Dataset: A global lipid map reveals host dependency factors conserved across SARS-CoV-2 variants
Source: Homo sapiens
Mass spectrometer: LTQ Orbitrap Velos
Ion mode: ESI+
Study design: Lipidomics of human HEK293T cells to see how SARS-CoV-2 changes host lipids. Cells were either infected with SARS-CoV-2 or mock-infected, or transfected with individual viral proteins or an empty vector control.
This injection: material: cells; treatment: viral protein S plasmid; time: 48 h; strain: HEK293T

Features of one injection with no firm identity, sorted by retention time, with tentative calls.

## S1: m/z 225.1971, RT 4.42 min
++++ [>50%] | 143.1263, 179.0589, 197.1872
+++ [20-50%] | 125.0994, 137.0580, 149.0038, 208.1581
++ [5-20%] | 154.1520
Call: Ion formula probably C13H25N2O+. This scan alone may not settle the call. Much of the strong signal is not assigned to this ion.

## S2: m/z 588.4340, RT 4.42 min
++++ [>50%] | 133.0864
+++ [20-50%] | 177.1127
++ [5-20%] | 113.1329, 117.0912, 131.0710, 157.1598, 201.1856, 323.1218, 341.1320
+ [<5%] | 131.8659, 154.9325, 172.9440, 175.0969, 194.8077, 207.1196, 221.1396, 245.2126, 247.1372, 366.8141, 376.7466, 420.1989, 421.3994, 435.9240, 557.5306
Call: [M+NH4]+ of C28H58O11; best candidate, uncertain: CCCCCCCCOCCOCCOCCOCCOCCOCCOCCOCCOCCOCCO. Confidence 0.59.
Peak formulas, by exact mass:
221.1396 C10H21O5+
201.1856 C12H25O2+
177.1127 C8H17O4+
157.1598 C10H21O+
133.0864 C6H13O3+
131.0710 C6H11O3+
117.0912 C6H13O2+
113.1329 C8H17+
Structure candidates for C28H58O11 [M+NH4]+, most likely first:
CCCCCCCCOCCOCCOCCOCCOCCOCCOCCOCCOCCOCCO 59%
CCCCC(CC)COCCOCCOCCOCCOCCOCCOCCOCCOCCOCCO 5%
not listed 36%

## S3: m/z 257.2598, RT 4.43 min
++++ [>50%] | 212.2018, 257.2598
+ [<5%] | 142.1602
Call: Ion formula probably C15H33N2O+. Confidence 0.81.
Peak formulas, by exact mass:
257.2598 precursor
212.2018 C13H26NO+ (C2H7N lost)

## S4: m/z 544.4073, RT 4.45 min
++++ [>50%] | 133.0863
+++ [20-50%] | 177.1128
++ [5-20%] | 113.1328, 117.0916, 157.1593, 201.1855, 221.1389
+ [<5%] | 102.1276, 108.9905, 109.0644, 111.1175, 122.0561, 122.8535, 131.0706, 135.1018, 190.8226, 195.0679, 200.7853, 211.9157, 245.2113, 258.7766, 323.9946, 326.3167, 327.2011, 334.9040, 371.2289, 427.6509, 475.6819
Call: [M+NH4]+ of C26H54O10; best candidate, uncertain: CCCCCCCCOCCOCCOCCOCCOCCOCCOCCOCCOCCO. Confidence 0.54.
Peak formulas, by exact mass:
245.2113 C14H29O3+
221.1389 C10H21O5+
201.1855 C12H25O2+
177.1128 C8H17O4+
157.1593 C10H21O+
133.0863 C6H13O3+
131.0706 C6H11O3+
117.0916 C6H13O2+
113.1328 C8H17+
Structure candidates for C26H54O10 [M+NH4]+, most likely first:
CCCCCCCCOCCOCCOCCOCCOCCOCCOCCOCCOCCO 54%
CCCCC(CC)COCCOCCOCCOCCOCCOCCOCCOCCOCCO 6%
not listed 40%

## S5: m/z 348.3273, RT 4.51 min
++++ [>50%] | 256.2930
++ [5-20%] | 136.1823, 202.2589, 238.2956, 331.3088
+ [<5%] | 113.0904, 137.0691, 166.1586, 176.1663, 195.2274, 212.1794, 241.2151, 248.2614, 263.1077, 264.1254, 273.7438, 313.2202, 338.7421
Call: The ion is C23H42NO+. This scan alone may not settle the call. Much of the strong signal is not assigned to this ion.

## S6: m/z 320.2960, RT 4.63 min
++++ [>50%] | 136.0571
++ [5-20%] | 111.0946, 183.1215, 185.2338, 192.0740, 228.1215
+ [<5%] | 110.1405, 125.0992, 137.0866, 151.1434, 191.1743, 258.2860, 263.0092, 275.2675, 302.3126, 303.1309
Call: Ion formula probably C21H38NO+. This scan alone may not settle the call. Much of the strong signal is not assigned to this ion.

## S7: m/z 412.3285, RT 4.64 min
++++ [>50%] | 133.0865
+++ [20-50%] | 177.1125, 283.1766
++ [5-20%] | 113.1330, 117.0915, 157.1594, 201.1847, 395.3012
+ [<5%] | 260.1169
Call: [M+NH4]+ of C20H42O7; best candidate, uncertain: CCCCCCCCOCCOCCOCCOCCOCCOCCO. Class: Organooxygen compounds. Confidence 0.54.
Peak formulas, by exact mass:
395.3012 C20H43O7+ (NH3 lost)
283.1766 C12H27O7+
201.1847 C12H25O2+
177.1125 C8H17O4+
157.1594 C10H21O+
133.0865 C6H13O3+
117.0915 C6H13O2+
113.1330 C8H17+
Structure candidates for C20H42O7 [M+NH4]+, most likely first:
CCCCCCCCOCCOCCOCCOCCOCCOCCO 54%
not listed 46%

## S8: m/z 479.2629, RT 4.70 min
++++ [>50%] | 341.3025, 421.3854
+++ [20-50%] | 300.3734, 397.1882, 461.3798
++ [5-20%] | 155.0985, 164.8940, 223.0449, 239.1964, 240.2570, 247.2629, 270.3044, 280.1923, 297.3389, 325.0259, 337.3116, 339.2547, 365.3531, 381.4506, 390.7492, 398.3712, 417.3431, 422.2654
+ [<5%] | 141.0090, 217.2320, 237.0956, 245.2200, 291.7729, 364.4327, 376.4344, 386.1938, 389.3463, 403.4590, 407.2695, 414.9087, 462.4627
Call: The ion is C24H40NaO8+. This ion alone may not settle the call. Much of the strong signal is not assigned to this ion.

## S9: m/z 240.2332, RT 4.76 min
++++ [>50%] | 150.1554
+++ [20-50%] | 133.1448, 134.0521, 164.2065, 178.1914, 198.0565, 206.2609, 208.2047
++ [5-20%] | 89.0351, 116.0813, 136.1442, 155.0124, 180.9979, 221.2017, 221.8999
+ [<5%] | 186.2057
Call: Ion formula probably C15H30NO+. This scan alone may not settle the call. Much of the strong signal is not assigned to this ion.

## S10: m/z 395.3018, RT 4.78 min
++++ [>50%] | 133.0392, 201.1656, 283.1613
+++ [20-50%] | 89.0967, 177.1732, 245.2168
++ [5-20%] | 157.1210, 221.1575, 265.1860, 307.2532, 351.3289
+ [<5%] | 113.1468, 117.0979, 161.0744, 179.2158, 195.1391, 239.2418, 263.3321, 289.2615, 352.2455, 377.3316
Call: Ion formula probably C20H43O7+. This scan alone may not settle the call. Much of the strong signal is not assigned to this ion.

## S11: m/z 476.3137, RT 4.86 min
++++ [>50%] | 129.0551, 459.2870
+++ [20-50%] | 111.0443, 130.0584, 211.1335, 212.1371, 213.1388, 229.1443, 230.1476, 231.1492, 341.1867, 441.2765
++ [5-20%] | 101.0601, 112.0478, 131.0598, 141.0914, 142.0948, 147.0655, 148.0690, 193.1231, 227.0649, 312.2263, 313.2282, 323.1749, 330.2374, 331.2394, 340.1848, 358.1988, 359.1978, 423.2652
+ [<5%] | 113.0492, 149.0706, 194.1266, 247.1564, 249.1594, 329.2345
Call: Ion formula probably C24H44NO8+. What was isolated is the M+2 isotope of that ion.

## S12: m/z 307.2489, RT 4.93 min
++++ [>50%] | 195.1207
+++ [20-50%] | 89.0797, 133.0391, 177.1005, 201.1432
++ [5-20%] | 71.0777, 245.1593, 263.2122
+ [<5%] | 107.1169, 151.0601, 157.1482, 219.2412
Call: Ion formula probably C16H35O5+. This scan alone may not settle the call. Much of the strong signal is not assigned to this ion.

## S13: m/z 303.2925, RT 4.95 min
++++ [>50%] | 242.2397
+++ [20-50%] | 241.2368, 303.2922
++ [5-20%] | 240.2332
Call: Ion formula probably C17H37N2O2+. What was isolated is the M+2 isotope of that ion.

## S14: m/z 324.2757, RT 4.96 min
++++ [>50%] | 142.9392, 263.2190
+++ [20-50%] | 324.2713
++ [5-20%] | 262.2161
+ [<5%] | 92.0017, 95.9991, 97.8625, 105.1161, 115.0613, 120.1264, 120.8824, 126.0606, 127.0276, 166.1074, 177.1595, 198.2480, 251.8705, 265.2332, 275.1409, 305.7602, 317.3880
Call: Ion formula probably C16H38NO5+. This ion alone may not settle the call. Much of the strong signal is not assigned to this ion.

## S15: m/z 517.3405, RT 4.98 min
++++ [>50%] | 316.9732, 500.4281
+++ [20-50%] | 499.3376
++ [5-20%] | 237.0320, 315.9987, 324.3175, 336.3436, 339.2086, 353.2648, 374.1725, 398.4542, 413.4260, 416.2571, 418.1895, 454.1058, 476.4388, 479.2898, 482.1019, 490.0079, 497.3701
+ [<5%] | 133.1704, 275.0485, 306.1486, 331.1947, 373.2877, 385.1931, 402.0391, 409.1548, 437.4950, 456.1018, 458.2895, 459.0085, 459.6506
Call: Ion formula probably C28H45N4O5+. This scan alone may not settle the call. Much of the strong signal is not assigned to this ion.

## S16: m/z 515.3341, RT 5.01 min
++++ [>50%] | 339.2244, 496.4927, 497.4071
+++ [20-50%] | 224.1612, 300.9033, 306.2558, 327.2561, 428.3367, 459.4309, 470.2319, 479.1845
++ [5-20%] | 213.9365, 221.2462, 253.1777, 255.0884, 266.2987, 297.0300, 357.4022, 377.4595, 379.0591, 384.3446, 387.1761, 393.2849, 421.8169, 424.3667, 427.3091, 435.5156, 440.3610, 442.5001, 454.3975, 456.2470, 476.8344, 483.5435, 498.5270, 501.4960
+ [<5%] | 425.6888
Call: The ion is C26H47N2O8+. This ion alone may not settle the call. Much of the strong signal is not assigned to this ion.
